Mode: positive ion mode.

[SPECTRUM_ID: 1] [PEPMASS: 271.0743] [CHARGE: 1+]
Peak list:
(152.0707, 1000) = C8H10NO2+ loss of C3H5NO2S
(271.0751, 310) = C11H15N2O4S+ (precursor)
(176.0941, 251) = C10H12N2O+•
(150.0550, 239) = C8H8NO2+ loss of C3H7NO2S
(227.0853, 223) = C10H15N2O2S+ loss of CO2
(219.0760, 126) = C11H11N2O3+ loss of H4OS
(172.9525, 93)
(134.0601, 91) = C8H8NO+ loss of C3H7NO3S
(70.0655, 83) = C4H8N+
(197.9515, 80)
(237.0885, 77)
(102.0913, 66) = C5H12NO+ loss of C6H3NO3S
(84.0446, 62) = C4H6NO+ loss of C7H9NO3S
(153.0736, 50)
(149.0710, 47) = C8H9N2O+ loss of C3H6O3S
(84.0810, 45) = C5H10N+ loss of C6H5NO4S
(166.0726, 41)
(139.0503, 39)
(220.0850, 38)
(155.0938, 36)
(77.0149, 33)
//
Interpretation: Tentatively Cc1ncc(CO)c(C2NC(C(=O)O)CS2)c1O (C11H14N2O4S, [M+H]+). It comes off at 24 s.
Candidates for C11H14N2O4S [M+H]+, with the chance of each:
- Cc1ncc(CO)c(C2NC(C(=O)O)CS2)c1O 53%
- Cc1ncc(CO)c(C=NC(CS)C(=O)O)c1O (in silico) 7%
- not listed 40%

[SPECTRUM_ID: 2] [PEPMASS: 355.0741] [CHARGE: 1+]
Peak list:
(177.0329, 1000) = C5H9N2O3S+ loss of C5H10N2O3S
(131.0451, 422) = C4H7N2O3+
(235.0207, 271) = C7H11N2O3S2+ loss of C3H8N2O3
(130.0499, 260) = C5H8NO3+
(355.0742, 203) = C10H19N4O6S2+ (precursor)
(256.0163, 145)
(179.0486, 140) = C5H11N2O3S+ loss of C5H8N2O3S
(209.0053, 135) = C5H9N2O3S2+ loss of C5H10N2O3
(199.9900, 123)
(92.0166, 119) = C2H6NOS+
(211.0208, 112) = C5H11N2O3S2+ loss of C5H8N2O3
(181.9796, 56)
(85.0399, 53) = C3H5N2O+
(162.0223, 51) = C5H8NO3S+ loss of C5H11N3O3S
(113.0344, 46) = C4H5N2O2+
(275.0039, 37)
(159.0651, 36)
(145.0610, 34)
//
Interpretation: Likely Cys-Gly disulfide, NC(CSSCC(N)C(=O)NCC(=O)O)C(=O)NCC(=O)O or a close isomer (C10H18N4O6S2, [M+H]+). It comes off at 19 s.
Candidates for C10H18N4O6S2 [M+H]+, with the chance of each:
- Cys-Gly disulfide, NC(CSSCC(N)C(=O)NCC(=O)O)C(=O)NCC(=O)O 72%
- not listed 28%

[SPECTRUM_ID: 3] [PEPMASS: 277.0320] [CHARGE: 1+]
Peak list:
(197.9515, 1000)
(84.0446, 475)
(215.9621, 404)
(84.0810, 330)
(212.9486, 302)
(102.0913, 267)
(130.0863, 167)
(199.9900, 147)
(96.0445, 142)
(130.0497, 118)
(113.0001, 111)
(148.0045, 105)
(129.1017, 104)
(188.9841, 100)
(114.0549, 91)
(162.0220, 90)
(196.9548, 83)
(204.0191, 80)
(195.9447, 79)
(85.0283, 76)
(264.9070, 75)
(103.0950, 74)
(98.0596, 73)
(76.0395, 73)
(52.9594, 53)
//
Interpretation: By mass alone: 130.0497 C5H8NO3+, 114.0549 C5H8NO2+, 98.0596 C5H8NO+, 96.0445 C5H6NO+, 85.0283 C4H5O2+, 84.0446 C4H6NO+, 76.0395 C2H6NO2+. Commonly read as 84.0446 (glutamate or glutamine fragment), though other structures fit. It comes off at 18 s.

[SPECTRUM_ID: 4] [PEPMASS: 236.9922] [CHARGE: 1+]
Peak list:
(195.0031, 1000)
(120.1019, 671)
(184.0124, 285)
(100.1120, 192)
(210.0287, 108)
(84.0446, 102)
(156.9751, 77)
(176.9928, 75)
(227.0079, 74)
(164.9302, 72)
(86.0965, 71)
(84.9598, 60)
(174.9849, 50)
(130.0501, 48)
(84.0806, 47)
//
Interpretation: By mass alone: 84.0446 C4H6NO+. It comes off at 15 s.

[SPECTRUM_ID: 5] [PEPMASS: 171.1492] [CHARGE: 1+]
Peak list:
(171.1493, 1000) = C9H19N2O+ (precursor)
(89.0710, 899) = C3H9N2O+ loss of C6H10
(72.0447, 694) = C3H6NO+ loss of C6H13N
(148.9771, 229)
(83.0858, 194) = C6H11+ loss of C3H8N2O
(130.9666, 136)
(107.9507, 58)
(55.0547, 52) = C4H7+ loss of C5H12N2O
(125.9612, 34)
(89.9398, 30)
//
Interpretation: Ion C9H19N2O+, likely [M+H]+ of C9H18N2O; structure open. It comes off at 3 s.
Candidates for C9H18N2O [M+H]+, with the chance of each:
- 3-Cyclohexyl-1,1-dimethylurea, CN(C)C(=O)NC1CCCCC1 28%
- not listed 72%

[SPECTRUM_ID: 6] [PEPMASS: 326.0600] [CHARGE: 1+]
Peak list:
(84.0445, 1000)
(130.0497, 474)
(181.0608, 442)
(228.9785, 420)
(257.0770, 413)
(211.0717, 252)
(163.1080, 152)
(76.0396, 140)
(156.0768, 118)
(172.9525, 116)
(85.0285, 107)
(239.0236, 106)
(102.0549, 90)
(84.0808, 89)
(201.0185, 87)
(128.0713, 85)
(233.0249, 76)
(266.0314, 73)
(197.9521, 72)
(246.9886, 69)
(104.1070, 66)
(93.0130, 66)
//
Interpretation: By mass alone: 156.0768 C6H10N3O2+, 130.0497 C5H8NO3+, 104.1070 C5H14NO+, 102.0549 C4H8NO2+, 85.0285 C4H5O2+, 84.0808 C5H10N+, 84.0445 C4H6NO+, 76.0396 C2H6NO2+. Commonly read as 84.0445 (glutamate or glutamine fragment), though other structures fit. It comes off at 20 s.

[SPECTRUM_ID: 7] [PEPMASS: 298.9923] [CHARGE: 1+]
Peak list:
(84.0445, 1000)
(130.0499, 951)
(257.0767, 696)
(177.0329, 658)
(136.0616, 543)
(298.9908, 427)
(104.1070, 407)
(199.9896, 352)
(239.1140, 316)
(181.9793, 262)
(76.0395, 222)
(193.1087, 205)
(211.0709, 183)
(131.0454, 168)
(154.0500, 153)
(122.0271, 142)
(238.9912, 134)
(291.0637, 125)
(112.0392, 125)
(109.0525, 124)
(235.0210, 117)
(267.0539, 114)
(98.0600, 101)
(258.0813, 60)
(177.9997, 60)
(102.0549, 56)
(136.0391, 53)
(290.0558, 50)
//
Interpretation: By mass alone: 98.0600 C5H8NO+, 84.0445 C4H6NO+, 76.0395 C2H6NO2+. Commonly read as 84.0445 (glutamate or glutamine fragment), though other structures fit. It comes off at 17 s.

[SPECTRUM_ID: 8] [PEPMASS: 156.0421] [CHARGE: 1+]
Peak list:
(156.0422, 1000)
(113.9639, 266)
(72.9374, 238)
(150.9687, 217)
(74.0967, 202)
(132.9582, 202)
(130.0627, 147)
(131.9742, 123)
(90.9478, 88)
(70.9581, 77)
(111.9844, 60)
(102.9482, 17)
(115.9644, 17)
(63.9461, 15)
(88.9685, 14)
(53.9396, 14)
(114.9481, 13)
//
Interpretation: Reads as inorganic or metal-containing ion. This scan alone may not settle the call. It comes off at 3 s.

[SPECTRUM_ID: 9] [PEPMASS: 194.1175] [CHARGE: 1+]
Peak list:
(194.1176, 1000) = C11H16NO2+ (precursor)
(135.0441, 628) = C8H7O2+ loss of C3H9N
(58.0656, 211) = C3H8N+ loss of C8H8O2
(107.0491, 34) = C7H7O+ loss of C4H9NO
(188.9244, 28)
(136.0477, 22)
//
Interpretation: Tentatively (4-carboxyphenyl)methyl-trimethylazanium, C[N+](C)(C)Cc1ccc(C(=O)O)cc1 (C11H16NO2, [M]+). It comes off at 2 s.
Candidates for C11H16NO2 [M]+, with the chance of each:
- (4-carboxyphenyl)methyl-trimethylazanium, C[N+](C)(C)Cc1ccc(C(=O)O)cc1 58%
- (3-carboxyphenyl)methyl-trimethylazanium, C[N+](C)(C)Cc1cccc(C(=O)O)c1 6%
- not listed 36%

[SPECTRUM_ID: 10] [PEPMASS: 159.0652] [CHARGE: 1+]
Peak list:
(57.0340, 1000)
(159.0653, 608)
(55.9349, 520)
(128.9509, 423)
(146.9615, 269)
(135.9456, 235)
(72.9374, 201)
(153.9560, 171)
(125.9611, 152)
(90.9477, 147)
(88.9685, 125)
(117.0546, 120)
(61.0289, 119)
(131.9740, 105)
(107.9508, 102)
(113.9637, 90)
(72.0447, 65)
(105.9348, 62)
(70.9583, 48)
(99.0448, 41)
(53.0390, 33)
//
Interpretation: Ion formula probably C7H11O4+. Possibly formed in the source. It comes off at 5 s.

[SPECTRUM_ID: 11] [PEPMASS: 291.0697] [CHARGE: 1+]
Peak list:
(159.0278, 1000) = C5H4N4NaO+ loss of C5H8O4
(58.0656, 110) = C3H8N+
(70.0654, 102) = C4H8N+
(291.0698, 69) = C10H12N4NaO5+ (precursor)
(116.0707, 60) = C5H10NO2+ loss of C5H2N3NaO3
(161.0922, 41)
//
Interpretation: [M+Na]+ of C10H12N4O5; a weak lead is Inosine, O=c1nc[nH]c2c1ncn2C1OC(CO)C(O)C1O or something close to it. It comes off at 20 s.
Candidates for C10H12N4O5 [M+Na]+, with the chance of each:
- Inosine, O=c1nc[nH]c2c1ncn2C1OC(CO)C(O)C1O 42%
- O=C1N=CN=C2C1C=NN2C1OC(CO)C(O)C1O 4%
- 2-(hydroxymethyl)-5-(7H-purin-6-yloxy)oxolane-3,4-diol, OCC1OC(Oc2ncnc3nc[nH]c23)C(O)C1O 3%
- not listed 51%

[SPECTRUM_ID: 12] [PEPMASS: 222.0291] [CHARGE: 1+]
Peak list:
(162.9558, 1000) = C2H5KO4P+ loss of C3H9N
(86.0965, 986) = C5H12N+ loss of H2KO4P
(222.0295, 906) = C5H14KNO4P+ (precursor)
(197.9515, 199)
(198.9850, 81)
(215.9634, 80)
(184.0126, 57)
(104.1070, 53) = C5H14NO+ choline
(195.9366, 45)
(134.0269, 45)
(213.9470, 35)
(71.0730, 32)
//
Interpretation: Likely Phosphocholine, C[N+](C)(C)CCOP(=O)([O-])O (C5H14NO4P, [M+K]+). This scan alone may not settle the call. It comes off at 16 s.
Candidates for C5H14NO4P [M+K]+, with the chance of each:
- Phosphocholine, C[N+](C)(C)CCOP(=O)([O-])O 89%
- not listed 11%

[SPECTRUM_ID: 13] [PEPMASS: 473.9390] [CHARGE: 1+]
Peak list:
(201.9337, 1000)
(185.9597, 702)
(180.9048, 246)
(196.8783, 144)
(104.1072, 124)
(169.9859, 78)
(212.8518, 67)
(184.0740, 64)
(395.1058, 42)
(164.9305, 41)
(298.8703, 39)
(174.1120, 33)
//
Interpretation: Reads as inorganic or metal-containing ion. It comes off at 15 s.

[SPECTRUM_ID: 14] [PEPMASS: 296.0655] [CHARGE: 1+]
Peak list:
(104.1069, 1000) = C5H14NO+ choline
(236.9924, 274) = C5H11KO6P+ loss of C3H9N
(296.0656, 233) = C8H20KNO6P+ (precursor)
(86.0965, 160) = C5H12N+
//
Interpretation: Likely Glycero-3-phosphocholine, C[N+](C)(C)CCOP(=O)([O-])OCC(O)CO (C8H20NO6P, [M+K]+). Class: Glycerophospholipids. It comes off at 14 s.
Candidates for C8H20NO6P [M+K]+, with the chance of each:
- Glycero-3-phosphocholine, C[N+](C)(C)CCOP(=O)([O-])OCC(O)CO 87%
- not listed 13%

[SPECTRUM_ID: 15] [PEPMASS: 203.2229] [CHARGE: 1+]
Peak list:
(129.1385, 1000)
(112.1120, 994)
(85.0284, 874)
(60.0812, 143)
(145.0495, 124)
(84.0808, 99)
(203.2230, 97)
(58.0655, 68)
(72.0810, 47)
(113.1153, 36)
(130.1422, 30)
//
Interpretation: [M+H]+ of C10H26N4: Spermine, NCCCNCCCCNCCCN. Much of the strong signal is not assigned to this ion. It comes off at 22 s.

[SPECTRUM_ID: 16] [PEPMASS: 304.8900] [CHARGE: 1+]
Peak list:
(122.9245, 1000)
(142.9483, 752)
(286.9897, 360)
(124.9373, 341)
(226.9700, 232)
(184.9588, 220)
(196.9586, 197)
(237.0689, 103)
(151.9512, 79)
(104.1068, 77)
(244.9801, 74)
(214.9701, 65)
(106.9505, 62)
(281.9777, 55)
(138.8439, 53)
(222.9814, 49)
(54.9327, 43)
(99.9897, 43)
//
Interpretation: Reads as inorganic or metal-containing ion. It comes off at 13 s.

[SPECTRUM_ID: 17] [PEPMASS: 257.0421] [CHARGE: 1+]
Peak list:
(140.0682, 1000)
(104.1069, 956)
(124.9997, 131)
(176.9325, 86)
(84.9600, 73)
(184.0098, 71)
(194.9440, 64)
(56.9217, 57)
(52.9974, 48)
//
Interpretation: Ion formula probably C7H14O8P+. Another ion of the same compound would help confirm this. Much of the strong signal is not assigned to this ion. It comes off at 12 s.

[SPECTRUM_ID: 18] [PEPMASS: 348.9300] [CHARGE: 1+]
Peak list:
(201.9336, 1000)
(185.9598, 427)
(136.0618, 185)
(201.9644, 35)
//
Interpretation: Reads as inorganic or metal-containing ion. It comes off at 16 s.

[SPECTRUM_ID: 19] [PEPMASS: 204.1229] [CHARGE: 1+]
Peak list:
(85.0284, 1000) = C4H5O2+ loss of C5H13NO2
(204.1230, 266) = C9H18NO4+ (precursor)
(112.1120, 223) = C7H14N+ loss of C2H4O4
(129.1385, 200)
(60.0812, 159) = C3H10N+ loss of C6H8O4
(145.0494, 132) = C6H9O4+ loss of C3H9N
(144.1018, 33)
//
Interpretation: [M]+ of C9H18NO4; a weak lead is Acetylcarnitine, CC(=O)OC(CC(=O)O)C[N+](C)(C)C or something close to it. It comes off at 17 s.
Candidates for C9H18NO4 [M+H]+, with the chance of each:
- Acetylcarnitine, CC(=O)OC(CC(=O)O)C[N+](C)(C)C 30%
- not listed 70%

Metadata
Source: Mus musculus
Mass spectrometer: Q Exactive
Extract: methanol-water (1:1)
Method: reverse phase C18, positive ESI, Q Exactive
Title: ABX 3D Mouse Plates 1-16
